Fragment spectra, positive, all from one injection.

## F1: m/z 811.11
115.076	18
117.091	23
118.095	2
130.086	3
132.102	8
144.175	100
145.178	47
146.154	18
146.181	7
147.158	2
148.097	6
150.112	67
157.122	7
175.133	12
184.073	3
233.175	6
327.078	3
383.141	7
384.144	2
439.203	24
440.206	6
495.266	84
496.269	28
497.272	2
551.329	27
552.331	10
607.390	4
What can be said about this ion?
By mass alone: 150.112 C6H16NO3+, 146.154 C8H20NO+, 144.175 C9H22N+, 117.091 C6H13O2+, 115.076 C6H11O2+. It comes off at 3380 s.

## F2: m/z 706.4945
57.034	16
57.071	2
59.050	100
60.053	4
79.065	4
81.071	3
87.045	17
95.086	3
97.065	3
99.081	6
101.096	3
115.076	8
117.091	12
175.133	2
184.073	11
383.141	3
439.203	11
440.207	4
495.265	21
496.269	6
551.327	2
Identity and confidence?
By mass alone: 117.091 C6H13O2+, 115.076 C6H11O2+, 99.081 C6H11O+, 87.045 C4H7O2+, 59.050 C3H7O+, 57.034 C3H5O+. It comes off at 3380 s.

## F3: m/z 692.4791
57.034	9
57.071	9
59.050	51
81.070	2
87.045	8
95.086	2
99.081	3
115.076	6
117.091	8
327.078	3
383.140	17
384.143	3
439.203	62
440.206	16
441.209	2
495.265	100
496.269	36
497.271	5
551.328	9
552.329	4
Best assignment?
By mass alone: 117.091 C6H13O2+, 87.045 C4H7O2+, 59.050 C3H7O+, 57.071 C4H9+, 57.034 C3H5O+. It comes off at 3381 s.

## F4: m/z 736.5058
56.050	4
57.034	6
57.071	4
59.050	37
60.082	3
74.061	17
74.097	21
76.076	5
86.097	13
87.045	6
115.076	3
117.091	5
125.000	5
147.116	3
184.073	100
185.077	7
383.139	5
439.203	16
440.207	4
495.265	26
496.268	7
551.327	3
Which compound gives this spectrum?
By mass alone: 87.045 C4H7O2+, 86.097 C5H12N+, 74.097 C4H12N+, 74.061 C3H8NO+, 59.050 C3H7O+, 57.034 C3H5O+. It comes off at 3381 s.

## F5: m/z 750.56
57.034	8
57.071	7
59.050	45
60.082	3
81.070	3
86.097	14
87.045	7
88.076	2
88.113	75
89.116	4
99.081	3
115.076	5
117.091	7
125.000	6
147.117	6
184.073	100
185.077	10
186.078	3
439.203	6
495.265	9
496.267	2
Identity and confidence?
By mass alone: 147.117 C11H15+, 117.091 C6H13O2+, 88.113 C5H14N+, 87.045 C4H7O2+, 86.097 C5H12N+, 59.050 C3H7O+, 57.071 C4H9+, 57.034 C3H5O+. It comes off at 3384 s.

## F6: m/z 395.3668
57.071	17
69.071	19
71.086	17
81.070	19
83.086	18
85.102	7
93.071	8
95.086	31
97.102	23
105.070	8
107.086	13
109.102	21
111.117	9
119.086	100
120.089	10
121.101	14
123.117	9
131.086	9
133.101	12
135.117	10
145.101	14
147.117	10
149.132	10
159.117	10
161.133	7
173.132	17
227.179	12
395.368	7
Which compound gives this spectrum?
By mass alone: 161.133 C12H17+, 159.117 C12H15+, 145.101 C11H13+, 135.117 C10H15+, 131.086 C10H11+, 123.117 C9H15+, 121.101 C9H13+, 119.086 C9H11+, 111.117 C8H15+, 109.102 C8H13+, 107.086 C8H11+, 105.070 C8H9+, 97.102 C7H13+, 95.086 C7H11+, 93.071 C7H9+, 85.102 C6H13+, 83.086 C6H11+, 81.070 C6H9+, 71.086 C5H11+, 69.071 C5H9+, 57.071 C4H9+. It comes off at 3385 s.

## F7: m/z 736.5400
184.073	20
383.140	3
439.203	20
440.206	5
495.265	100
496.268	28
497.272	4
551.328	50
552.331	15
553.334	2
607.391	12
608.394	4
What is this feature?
Unknown. It comes off at 3387 s.

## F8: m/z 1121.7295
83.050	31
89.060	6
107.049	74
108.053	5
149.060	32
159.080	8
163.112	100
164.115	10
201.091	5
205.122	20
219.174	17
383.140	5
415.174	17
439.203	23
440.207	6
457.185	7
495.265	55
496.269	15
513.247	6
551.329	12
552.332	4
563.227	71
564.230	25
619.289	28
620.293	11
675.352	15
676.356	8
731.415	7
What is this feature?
By mass alone: 107.049 C7H7O+, 89.060 C4H9O2+, 83.050 C5H7O+. It comes off at 3387 s.

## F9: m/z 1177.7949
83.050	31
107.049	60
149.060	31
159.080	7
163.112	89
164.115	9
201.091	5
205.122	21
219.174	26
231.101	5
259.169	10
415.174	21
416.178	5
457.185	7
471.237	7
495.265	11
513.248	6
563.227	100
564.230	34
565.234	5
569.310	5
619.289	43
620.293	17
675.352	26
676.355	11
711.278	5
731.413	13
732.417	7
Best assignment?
By mass alone: 107.049 C7H7O+, 83.050 C5H7O+. It comes off at 3388 s.

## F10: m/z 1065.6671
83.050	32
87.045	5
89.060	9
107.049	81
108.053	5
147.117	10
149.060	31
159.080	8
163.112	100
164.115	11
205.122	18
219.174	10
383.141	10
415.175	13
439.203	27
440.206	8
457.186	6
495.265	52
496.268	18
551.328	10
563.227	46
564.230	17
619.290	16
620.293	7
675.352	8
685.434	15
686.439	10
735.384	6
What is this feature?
By mass alone: 147.117 C11H15+, 107.049 C7H7O+, 89.060 C4H9O2+, 87.045 C4H7O2+, 83.050 C5H7O+. It comes off at 3388 s.

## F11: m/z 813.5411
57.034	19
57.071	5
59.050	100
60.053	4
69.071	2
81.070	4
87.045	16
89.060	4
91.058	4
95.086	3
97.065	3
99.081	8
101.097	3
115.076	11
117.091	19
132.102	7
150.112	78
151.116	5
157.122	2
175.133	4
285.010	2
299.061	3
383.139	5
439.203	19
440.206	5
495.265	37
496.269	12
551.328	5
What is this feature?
By mass alone: 150.112 C6H16NO3+, 117.091 C6H13O2+, 115.076 C6H11O2+, 99.081 C6H11O+, 87.045 C4H7O2+, 59.050 C3H7O+, 57.034 C3H5O+. It comes off at 3389 s.

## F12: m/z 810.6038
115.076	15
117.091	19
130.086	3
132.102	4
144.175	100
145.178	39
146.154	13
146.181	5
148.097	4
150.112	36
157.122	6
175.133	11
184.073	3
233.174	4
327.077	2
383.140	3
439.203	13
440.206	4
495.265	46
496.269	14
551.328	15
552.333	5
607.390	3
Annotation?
By mass alone: 144.175 C9H22N+, 117.091 C6H13O2+, 115.076 C6H11O2+. It comes off at 3391 s.

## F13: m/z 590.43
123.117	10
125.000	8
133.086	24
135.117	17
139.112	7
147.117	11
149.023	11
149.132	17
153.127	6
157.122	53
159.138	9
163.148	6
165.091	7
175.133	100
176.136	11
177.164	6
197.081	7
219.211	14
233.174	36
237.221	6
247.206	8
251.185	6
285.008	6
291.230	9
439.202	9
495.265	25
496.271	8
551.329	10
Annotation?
By mass alone: 149.132 C11H17+, 123.117 C9H15+. It comes off at 3391 s.

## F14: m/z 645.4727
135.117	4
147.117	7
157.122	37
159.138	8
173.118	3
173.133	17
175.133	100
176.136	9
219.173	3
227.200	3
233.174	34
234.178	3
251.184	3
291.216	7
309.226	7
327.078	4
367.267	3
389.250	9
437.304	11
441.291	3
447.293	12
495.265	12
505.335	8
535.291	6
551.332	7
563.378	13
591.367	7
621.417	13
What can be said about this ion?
By mass alone: 173.133 C13H17+, 147.117 C11H15+. It comes off at 3396 s.

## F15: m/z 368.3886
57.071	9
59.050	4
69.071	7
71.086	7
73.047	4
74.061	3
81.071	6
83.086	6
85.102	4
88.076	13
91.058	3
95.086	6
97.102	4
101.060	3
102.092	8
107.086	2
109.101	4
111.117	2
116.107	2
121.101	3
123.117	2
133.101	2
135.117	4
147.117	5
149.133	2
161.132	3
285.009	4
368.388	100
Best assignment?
By mass alone: 149.133 C11H17+, 123.117 C9H15+, 121.101 C9H13+, 116.107 C6H14NO+, 111.117 C8H15+, 109.101 C8H13+, 107.086 C8H11+, 102.092 C5H12NO+, 101.060 C5H9O2+, 97.102 C7H13+, 95.086 C7H11+, 88.076 C4H10NO+, 85.102 C6H13+, 83.086 C6H11+, 81.071 C6H9+, 74.061 C3H8NO+, 71.086 C5H11+, 69.071 C5H9+, 59.050 C3H7O+, 57.071 C4H9+. It comes off at 3397 s.

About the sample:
Sample origin: Theonella swinhoei
MS platform: Q Exactive
Preparation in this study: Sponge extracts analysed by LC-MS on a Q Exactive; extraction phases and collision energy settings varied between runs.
Project: Theonella swinhoei (white chemotype)
Accession: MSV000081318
